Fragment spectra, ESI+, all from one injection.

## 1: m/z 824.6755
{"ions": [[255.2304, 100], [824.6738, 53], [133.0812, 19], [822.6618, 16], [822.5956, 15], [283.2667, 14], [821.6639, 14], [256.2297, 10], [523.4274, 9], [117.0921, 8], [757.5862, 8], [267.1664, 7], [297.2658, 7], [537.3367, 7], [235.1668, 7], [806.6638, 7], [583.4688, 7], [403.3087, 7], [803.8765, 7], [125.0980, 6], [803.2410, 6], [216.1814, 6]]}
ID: Tentative composition C52H90NO6+. RT 11.8 min.

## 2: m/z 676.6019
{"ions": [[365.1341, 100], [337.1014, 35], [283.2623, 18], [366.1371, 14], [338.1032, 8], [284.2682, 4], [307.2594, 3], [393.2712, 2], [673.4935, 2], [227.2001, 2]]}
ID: Tentative composition C39H82NO7+. RT 12.0 min.

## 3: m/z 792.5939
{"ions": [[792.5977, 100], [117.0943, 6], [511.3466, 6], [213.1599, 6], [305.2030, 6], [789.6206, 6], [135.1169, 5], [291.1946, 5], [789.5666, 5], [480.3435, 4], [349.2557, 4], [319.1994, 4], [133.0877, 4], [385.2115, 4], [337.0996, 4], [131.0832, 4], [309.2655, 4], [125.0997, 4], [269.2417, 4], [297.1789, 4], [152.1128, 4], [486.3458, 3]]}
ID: Tentative composition C44H83NNaO9+. Another ion of the same compound would help confirm this. Confidence 0.78. RT 11.8 min.

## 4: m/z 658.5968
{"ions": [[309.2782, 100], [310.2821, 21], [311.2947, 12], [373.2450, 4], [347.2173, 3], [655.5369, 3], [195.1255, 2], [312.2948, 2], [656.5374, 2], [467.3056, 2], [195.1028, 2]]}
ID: Tentative composition C39H80NO6+. Confidence 0.59. RT 12.0 min.
Structure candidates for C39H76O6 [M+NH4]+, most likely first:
  CCCCCCCCC=CCCCCCCCC(=O)OCCOCCOCCOCCOCCCCCCCCCCCCC (in silico), p=15%
  none of these, p=85%

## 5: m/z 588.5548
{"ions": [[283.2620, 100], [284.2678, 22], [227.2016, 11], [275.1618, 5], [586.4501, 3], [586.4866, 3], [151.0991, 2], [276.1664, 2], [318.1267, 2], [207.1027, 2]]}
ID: C35H74NO5+; most likely C35H70O5 as [M+NH4]+. No structure assigned. Confidence 0.85. RT 11.8 min.
Structure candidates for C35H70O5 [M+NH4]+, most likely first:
  2-[2-(2-tridecoxyethoxy)ethoxy]ethyl hexadecanoate, CCCCCCCCCCCCCCCC(=O)OCCOCCOCCOCCCCCCCCCCCCC, p=52%
  none of these, p=48%

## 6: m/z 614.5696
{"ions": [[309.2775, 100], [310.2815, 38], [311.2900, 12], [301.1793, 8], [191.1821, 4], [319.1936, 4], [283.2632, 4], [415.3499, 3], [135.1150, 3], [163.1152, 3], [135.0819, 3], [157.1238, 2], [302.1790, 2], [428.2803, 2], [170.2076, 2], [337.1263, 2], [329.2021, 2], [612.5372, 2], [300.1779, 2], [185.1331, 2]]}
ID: C37H76NO5+; most likely C37H72O5 as [M+NH4]+. No structure assigned. Confidence 0.80. RT 12.0 min.

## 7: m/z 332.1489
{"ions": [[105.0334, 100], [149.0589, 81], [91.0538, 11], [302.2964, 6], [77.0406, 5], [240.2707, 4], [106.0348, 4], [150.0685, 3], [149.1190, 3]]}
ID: Fragment formulas: 149.0589 C9H9O2+, 105.0334 C7H5O+, 91.0538 C7H7+. [M+NH4]+ of C18H18O5; probably Diethylene glycol dibenzoate, O=C(OCCOCCOC(=O)c1ccccc1)c1ccccc1 or a near isomer. Class: Benzene and substituted derivatives. Confidence 0.84. RT 12.0 min.
Structure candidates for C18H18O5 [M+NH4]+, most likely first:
  Diethylene glycol dibenzoate, O=C(OCCOCCOC(=O)c1ccccc1)c1ccccc1, p=46%
  none of these, p=54%

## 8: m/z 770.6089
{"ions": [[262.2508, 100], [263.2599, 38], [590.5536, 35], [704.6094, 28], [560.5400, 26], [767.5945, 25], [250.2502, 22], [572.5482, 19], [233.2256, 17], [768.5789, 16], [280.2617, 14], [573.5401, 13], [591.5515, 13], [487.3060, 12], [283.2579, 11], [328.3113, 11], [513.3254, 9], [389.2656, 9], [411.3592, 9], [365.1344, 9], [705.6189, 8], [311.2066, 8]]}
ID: Fragments: 560.5400 C37H70NO2+, 280.2617 C18H34NO+, 262.2508 C18H32N+, 233.2256 C17H29+. Likely the lipid HexCer 38:2;O3 (C44H83NO9, [M+H]+). Confidence 0.74. RT 11.8 min.

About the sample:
Species: Homo sapiens
Instrument: maXis
Study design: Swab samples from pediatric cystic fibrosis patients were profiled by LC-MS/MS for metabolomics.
Method: maXis LC-MS/MS
Clinical group: pediatric cystic fibrosis
Title: Pediatric CF samples
